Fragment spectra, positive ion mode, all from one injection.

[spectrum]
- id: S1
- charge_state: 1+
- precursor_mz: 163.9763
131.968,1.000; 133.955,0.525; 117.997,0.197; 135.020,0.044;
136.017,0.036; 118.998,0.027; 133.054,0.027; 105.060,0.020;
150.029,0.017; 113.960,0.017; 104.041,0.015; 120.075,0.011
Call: Likely inorganic or metal-containing ion. This scan alone may not settle the call. Retention time: 17.1 min.

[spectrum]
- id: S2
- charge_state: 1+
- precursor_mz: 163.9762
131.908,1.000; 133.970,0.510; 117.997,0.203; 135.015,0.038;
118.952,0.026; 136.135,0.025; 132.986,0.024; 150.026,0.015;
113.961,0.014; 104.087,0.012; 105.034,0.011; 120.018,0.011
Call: Likely inorganic or metal-containing ion. This scan alone may not settle the call. Retention time: 17.1 min.

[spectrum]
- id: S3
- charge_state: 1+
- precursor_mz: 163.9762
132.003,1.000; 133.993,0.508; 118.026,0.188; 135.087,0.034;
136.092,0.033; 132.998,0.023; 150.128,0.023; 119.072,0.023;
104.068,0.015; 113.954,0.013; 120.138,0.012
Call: Likely inorganic or metal-containing ion. This scan alone may not settle the call. Retention time: 17.1 min.

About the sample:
Organism: Homo sapiens
Acquired on: LTQ Orbitrap Velos (Thermo Scientific)
Material: maternal plasma
Dataset: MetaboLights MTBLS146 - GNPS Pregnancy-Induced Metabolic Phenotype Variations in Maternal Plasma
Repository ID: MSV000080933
